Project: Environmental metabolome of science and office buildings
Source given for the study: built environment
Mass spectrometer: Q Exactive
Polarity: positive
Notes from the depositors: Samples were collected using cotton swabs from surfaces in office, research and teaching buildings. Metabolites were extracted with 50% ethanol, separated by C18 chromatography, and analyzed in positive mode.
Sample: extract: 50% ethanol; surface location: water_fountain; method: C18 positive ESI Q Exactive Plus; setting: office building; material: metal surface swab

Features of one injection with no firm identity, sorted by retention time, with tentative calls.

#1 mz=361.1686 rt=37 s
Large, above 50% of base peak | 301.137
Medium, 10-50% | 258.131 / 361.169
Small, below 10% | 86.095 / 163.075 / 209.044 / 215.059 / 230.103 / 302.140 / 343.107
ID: Tentative formulas, best first: C18H25N4O2S+, score 0.28.

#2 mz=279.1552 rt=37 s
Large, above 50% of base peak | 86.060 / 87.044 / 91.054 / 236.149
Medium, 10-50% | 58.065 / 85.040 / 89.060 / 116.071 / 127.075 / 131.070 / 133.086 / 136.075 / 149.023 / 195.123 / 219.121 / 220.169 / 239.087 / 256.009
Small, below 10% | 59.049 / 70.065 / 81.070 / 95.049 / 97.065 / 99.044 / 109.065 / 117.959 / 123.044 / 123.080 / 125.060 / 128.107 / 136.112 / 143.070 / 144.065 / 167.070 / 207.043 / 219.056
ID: Precursor loses HNCO to 236.149. Low-mass fragments fit 144.065 C6H10NO3+, 143.070 C7H11O3+, 133.086 C6H13O3+, 131.070 C6H11O3+, 128.107 C7H14NO+, 127.075 C7H11O2+, 125.060 C7H9O2+, 123.080 C8H11O+, 116.071 C5H10NO2+, 109.065 C7H9O+, 99.044 C5H7O2+, 97.065 C6H9O+, 95.049 C6H7O+, 89.060 C4H9O2+, 87.044 C4H7O2+, 86.060 C4H8NO+, 85.040 C3H5N2O+, 81.070 C6H9+, 70.065 C4H8N+, 59.049 C3H7O+, 58.065 C3H8N+. Tentative formulas, best first: C11H23N2O6+, score 0.12.

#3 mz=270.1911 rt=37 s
Large, above 50% of base peak | 89.060 [C4H9O2+] / 103.039 [C4H7O3+] / 118.086 / 133.086 [C6H13O3+] / 183.113 / 229.118
Medium, 10-50% | 72.081 / 81.070 [C6H9+] / 84.044 / 87.044 [C4H7O2+] / 95.085 [C7H11+] / 121.086 [C5H13O3+] / 131.070 [C6H11O3+] / 147.065 [C6H11O4+] / 151.097 [C6H15O4+] / 175.097 [C8H15O4+] / 207.123 [C9H19O5+] / 211.145 / 235.117 / 239.149 [C10H23O6+] / 253.070 / 253.128 / 270.191 [C11H28NO6+ (precursor)]
Small, below 10% | 55.054 [C4H7+] / 57.070 [C4H9+] / 70.065 / 71.049 [C4H7O+] / 86.096 / 95.049 [C6H7O+] / 97.065 [C6H9O+] / 99.044 [C5H7O2+] / 101.060 [C5H9O2+] / 107.070 [C4H11O3+] / 211.108 / 247.026 / 247.049
ID: Tentative composition C11H28NO6+. Another ion of the same compound would help confirm this. Confidence 0.78.

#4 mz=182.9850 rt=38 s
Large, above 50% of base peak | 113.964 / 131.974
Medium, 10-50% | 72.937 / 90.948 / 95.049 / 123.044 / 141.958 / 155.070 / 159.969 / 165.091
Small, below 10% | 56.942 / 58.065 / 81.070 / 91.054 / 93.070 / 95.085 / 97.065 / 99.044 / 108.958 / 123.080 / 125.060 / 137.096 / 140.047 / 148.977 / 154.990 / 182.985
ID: Likely iron adduct ion: FeC5H7N2O2+. Confidence 0.88.

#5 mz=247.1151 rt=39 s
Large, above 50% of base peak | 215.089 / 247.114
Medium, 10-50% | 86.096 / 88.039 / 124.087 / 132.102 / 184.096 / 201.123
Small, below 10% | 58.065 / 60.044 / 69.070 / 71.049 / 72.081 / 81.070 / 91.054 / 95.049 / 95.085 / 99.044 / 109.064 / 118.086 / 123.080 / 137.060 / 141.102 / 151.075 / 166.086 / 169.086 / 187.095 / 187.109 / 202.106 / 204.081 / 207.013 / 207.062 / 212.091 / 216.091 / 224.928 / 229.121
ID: Precursor loses CH4O to 215.089. Low-mass fragments fit 166.086 C9H12NO2+, 124.087 C6H10N3+, 91.054 C7H7+, 88.039 C3H6NO2+, 86.096 C5H12N+, 81.070 C6H9+, 72.081 C4H10N+, 58.065 C3H8N+.

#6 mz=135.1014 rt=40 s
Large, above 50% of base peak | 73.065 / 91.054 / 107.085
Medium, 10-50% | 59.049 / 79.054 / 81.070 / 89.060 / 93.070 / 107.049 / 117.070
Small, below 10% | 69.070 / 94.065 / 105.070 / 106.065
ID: Ion C6H15O3+, likely [M+H]+ of C6H14O3; structure open.

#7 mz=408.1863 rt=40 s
Large, above 50% of base peak | 167.070 [C9H11O3+]
Medium, 10-50% | 211.096 [C11H15O4+] / 229.107 [C11H17O5+]
Small, below 10% | 70.065 / 85.028 / 168.073 / 193.086 [C11H13O3+]
ID: Tentatively COc1cc(CC(O)CO)cc(OC)c1OC1OC(CO)C(O)C(O)C1O or a related isomer (C17H26O10, [M+NH4]+). Confidence 0.53.
Chance of each structure for C17H26O10 [M+NH4]+: COc1cc(CC(O)CO)cc(OC)c1OC1OC(CO)C(O)C(O)C1O, p=53%; Todatriol glucoside, COc1cc(CC(O)COC2OC(CO)C(O)C(O)C2O)cc(O)c1OC, p=10%; COc1cc(CC(O)COC2OC(CO)C(O)C(O)C2O)cc(OC)c1O, p=6%; not listed, p=31%

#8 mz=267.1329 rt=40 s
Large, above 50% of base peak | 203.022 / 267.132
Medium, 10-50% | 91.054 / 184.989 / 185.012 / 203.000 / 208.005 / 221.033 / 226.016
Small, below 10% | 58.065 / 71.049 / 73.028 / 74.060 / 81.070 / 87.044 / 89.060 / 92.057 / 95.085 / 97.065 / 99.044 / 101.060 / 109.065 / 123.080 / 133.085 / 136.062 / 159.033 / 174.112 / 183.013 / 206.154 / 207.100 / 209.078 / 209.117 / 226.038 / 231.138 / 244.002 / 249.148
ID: Low-mass fragments fit 174.112 C8H16NO3+, 136.062 C5H6N5+, 133.085 C6H13O3+, 123.080 C8H11O+, 109.065 C7H9O+, 99.044 C5H7O2+, 97.065 C6H9O+, 95.085 C7H11+, 91.054 C7H7+, 89.060 C4H9O2+, 87.044 C4H7O2+, 81.070 C6H9+, 74.060 C3H8NO+, 73.028 C3H5O2+, 71.049 C4H7O+, 58.065 C3H8N+.

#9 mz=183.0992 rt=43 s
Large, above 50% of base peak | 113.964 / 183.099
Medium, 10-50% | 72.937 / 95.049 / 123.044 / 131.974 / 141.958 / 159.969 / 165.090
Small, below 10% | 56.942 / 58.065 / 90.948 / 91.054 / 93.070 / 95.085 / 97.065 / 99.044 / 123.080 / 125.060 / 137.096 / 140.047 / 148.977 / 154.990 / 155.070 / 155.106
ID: Tentative composition C6H11N6O+. A better scan would help confirm this. Some main peaks are unassigned, so the spectrum may be mixed.

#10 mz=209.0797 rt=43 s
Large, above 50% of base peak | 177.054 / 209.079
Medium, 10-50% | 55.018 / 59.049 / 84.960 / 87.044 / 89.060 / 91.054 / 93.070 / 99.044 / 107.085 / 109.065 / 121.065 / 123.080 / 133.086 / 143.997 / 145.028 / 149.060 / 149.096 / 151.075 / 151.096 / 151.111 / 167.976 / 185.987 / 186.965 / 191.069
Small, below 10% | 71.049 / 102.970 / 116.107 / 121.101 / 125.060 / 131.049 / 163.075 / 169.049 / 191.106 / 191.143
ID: Precursor loses H2O to 191.069, CH4O to 177.054, C2H4O2 to 149.060, C3H2O3 to 123.080. Low-mass fragments fit 151.075 C9H11O2+, 149.096 C10H13O+, 133.086 C6H13O3+, 125.060 C7H9O2+, 123.080 C8H11O+, 121.101 C9H13+, 121.065 C8H9O+, 109.065 C7H9O+, 107.085 C8H11+, 99.044 C5H7O2+, 93.070 C7H9+, 91.054 C7H7+, 89.060 C4H9O2+, 87.044 C4H7O2+, 71.049 C4H7O+, 59.049 C3H7O+, 55.018 C3H3O+.

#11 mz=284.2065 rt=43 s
Large, above 50% of base peak | 89.060 [C4H9O2+] / 239.149 [C10H23O6+]
Medium, 10-50% | 133.086 [C6H13O3+]
Small, below 10% | 151.096 [C6H15O4+] / 177.112 / 195.123 / 240.152 / 284.207 [C12H30NO6+ (precursor)]
ID: Tentatively 3,6,9,12,15-Pentaoxaheptadecan-1-ol, CCOCCOCCOCCOCCOCCO (C12H26O6, [M+NH4]+). Class: Organooxygen compounds. Confidence 0.55.
Chance of each structure for C12H26O6 [M+NH4]+: 3,6,9,12,15-Pentaoxaheptadecan-1-ol, CCOCCOCCOCCOCCOCCO, p=55%; not listed, p=45%

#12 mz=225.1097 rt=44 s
Large, above 50% of base peak | 225.109 [C10H18NaO4+ (precursor)]
Medium, 10-50% | 183.099 [C8H16NaO3+]
Small, below 10% | 71.049 [C4H7O+] / 81.070 [C6H9+] / 91.054 [C7H7+] / 92.057 / 93.070 [C7H9+] / 95.049 [C6H7O+] / 95.085 [C7H11+] / 99.044 [C5H7O2+] / 107.086 [C8H11+] / 109.065 [C7H9O+] / 111.080 [C7H11O+] / 113.964 / 117.980 / 119.086 [C9H11+] / 123.043 [C7H7O2+] / 123.080 [C8H11O+] / 125.060 [C7H9O2+] / 137.060 [C8H9O2+] / 139.075 [C8H11O2+] / 149.096 [C10H13O+] / 159.969 / 161.969 / 165.054 / 165.091 [C10H13O2+] / 179.070 / 179.106 / 184.969 / 184.989 / 185.012 / 203.022 / 207.064 / 207.099 [C10H16NaO3+] / 207.137 / 221.033
ID: Tentative composition C10H18NaO4+. A better scan would help confirm this. Confidence 0.86.

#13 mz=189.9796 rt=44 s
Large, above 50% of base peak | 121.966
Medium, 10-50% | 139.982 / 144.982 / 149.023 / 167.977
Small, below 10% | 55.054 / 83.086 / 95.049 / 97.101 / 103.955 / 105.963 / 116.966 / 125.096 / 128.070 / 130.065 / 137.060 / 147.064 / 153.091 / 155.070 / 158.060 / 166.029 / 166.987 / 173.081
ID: Reads as inorganic or metal-containing ion. A better scan would help confirm this. Confidence 0.78.

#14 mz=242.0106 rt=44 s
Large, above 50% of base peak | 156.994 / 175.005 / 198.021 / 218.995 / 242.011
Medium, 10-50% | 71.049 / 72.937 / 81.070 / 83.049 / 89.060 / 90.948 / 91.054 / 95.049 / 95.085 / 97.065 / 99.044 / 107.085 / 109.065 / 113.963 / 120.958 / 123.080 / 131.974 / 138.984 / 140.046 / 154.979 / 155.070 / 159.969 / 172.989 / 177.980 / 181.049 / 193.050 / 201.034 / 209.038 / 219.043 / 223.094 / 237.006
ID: Likely iron adduct ion: FeC8H12NO4+. Confidence 0.80.

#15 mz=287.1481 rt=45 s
Large, above 50% of base peak | 113.060 [C6H9O2+]
Medium, 10-50% | 87.044 [C4H7O2+] / 217.074 / 241.154 / 245.069
Small, below 10% | 69.033 [C4H5O+] / 89.059 [C4H9O2+] / 114.063 / 199.064 / 222.990 / 227.057 / 242.010 / 245.982 / 246.007 / 246.072 / 263.993
ID: Tentatively C=C(C)C(=O)OCCOCCOCCOC(=O)C(=C)C (C14H22O6, [M+H]+). Confidence 0.51.
Chance of each structure for C14H22O6 [M+H]+: C=C(C)C(=O)OCCOCCOCCOC(=O)C(=C)C, p=51%; CC=CC(=O)OCCOCCOCCOC(=O)C=CC, p=3%; not listed, p=46%

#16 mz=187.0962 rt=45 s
Large, above 50% of base peak | 81.070 [C6H9+] / 123.080 [C8H11O+] / 141.091 [C8H13O2+] / 146.060
Medium, 10-50% | 58.065 / 67.054 [C5H7+] / 83.085 [C6H11+] / 85.065 [C5H9O+] / 88.021 / 91.054 [C7H7+] / 95.085 [C7H11+] / 97.065 [C6H9O+] / 99.044 [C5H7O2+] / 99.080 [C6H11O+] / 105.070 [C8H9+] / 109.065 [C7H9O+] / 111.044 [C6H7O2+] / 113.023 [C5H5O3+] / 113.060 [C6H9O2+] / 126.091 / 127.075 [C7H11O2+] / 144.025 / 144.081 / 151.075 [C9H11O2+] / 153.031 / 169.086 [C9H13O3+] / 187.097 [C9H15O4+ (precursor)]
Small, below 10% | 57.034 [C3H5O+] / 71.049 [C4H7O+] / 79.054 [C6H7+] / 85.028 [C4H5O2+] / 95.049 [C6H7O+] / 98.096 / 118.065 / 123.117 / 127.039 [C6H7O3+]
ID: Ion C9H15O4+, likely [M+H]+ of C9H14O4; structure open. Confidence 0.86.
